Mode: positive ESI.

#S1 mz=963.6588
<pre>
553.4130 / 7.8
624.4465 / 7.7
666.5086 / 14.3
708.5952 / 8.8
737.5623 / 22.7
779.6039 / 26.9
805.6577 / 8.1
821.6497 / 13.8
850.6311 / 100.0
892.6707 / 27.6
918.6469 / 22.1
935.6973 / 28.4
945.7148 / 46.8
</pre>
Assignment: Ion formula probably C48H87N10O10+. Another ion of the same compound would help confirm this. Eluted at 5.6 min.

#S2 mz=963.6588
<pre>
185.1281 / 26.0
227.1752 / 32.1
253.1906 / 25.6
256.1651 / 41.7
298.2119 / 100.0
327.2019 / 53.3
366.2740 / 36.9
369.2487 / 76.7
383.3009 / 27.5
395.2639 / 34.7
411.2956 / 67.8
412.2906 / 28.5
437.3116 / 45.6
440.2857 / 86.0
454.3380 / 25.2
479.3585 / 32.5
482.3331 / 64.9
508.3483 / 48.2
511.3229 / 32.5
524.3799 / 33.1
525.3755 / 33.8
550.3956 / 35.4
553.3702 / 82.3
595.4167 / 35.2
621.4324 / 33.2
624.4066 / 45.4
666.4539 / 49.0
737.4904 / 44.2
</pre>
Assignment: Ion C48H87N10O10+, likely [2M+H]+ of C24H43N5O5; structure open. Likely class: Carboxylic acids and derivatives. Another ion of the same compound would help confirm this. Estimated probability 0.83. Eluted at 5.6 min.
Fragment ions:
  185.1281 C9H17N2O2+
  227.1752 C12H23N2O2+
  253.1906 C14H25N2O2+
  256.1651 C12H22N3O3+
  298.2119 C15H28N3O3+
  366.2740 C20H36N3O3+
  383.3009 C20H39N4O3+

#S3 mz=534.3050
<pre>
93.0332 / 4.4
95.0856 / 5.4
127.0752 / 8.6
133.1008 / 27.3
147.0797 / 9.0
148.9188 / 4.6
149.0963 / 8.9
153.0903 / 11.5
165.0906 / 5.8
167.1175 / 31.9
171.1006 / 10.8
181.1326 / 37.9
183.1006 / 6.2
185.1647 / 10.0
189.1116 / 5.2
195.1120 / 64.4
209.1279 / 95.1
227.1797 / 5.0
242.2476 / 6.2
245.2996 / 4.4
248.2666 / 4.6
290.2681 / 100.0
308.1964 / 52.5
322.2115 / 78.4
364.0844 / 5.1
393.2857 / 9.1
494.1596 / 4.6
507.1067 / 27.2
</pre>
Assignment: Ion formula probably C29H44NO8+. The call may need more than this one scan. Estimated probability 0.57. Eluted at 5.6 min.
Fragment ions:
  93.0332 C6H5O+
  95.0856 C7H11+
  127.0752 C7H11O2+
  133.1008 C10H13+
  147.0797 C10H11O+
  149.0963 C10H13O+
  153.0903 C9H13O2+
  165.0906 C10H13O2+
  171.1006 C9H15O3+
  183.1006 C10H15O3+
  189.1116 C9H17O4+
  227.1797 C17H23+
  242.2476 C15H32NO+
  290.2681 C16H36NO3+
  308.1964 C18H28O4+•
  322.2115 C19H30O4+•

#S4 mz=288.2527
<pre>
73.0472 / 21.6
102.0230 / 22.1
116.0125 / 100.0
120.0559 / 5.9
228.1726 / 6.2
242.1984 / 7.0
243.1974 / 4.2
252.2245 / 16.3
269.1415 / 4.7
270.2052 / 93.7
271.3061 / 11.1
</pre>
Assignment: Ion formula probably C16H34NO3+. Much of the strong signal is not assigned to this ion. Eluted at 5.6 min.

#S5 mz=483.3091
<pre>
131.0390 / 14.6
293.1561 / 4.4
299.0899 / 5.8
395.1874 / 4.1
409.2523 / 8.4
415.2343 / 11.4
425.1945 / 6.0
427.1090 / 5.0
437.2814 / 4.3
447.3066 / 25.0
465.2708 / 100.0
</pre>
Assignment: Composition C30H43O5+; not identified further. This scan alone may not settle the call. Much of the strong signal is not assigned to this ion. Eluted at 5.5 min.

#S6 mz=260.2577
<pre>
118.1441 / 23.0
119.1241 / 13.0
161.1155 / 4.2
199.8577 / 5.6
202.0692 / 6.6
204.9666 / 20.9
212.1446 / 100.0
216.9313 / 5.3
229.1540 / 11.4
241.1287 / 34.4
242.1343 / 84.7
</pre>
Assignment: Ion formula probably C15H34NO2+. Much of the strong signal is not assigned to this ion. Eluted at 5.7 min.

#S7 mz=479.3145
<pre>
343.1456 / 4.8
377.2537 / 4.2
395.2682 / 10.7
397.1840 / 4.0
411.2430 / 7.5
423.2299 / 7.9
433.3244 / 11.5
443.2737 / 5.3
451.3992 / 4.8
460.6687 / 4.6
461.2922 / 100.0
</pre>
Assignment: Ion formula probably C31H43O4+. Another ion of the same compound would help confirm this. Much of the strong signal is not assigned to this ion. Eluted at 5.6 min.

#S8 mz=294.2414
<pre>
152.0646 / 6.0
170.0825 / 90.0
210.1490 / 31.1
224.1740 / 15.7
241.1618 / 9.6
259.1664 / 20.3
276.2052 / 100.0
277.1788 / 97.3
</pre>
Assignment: Composition C18H32NO2+; not identified further. This scan alone may not settle the call. Much of the strong signal is not assigned to this ion. Eluted at 5.5 min.

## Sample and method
Source given for the study: soil microbial community
Acquired on: LTQ Orbitrap Velos Pro
Time: 90 min after wet-up
Method: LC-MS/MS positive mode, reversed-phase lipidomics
Material: arid grassland soil
Treatment: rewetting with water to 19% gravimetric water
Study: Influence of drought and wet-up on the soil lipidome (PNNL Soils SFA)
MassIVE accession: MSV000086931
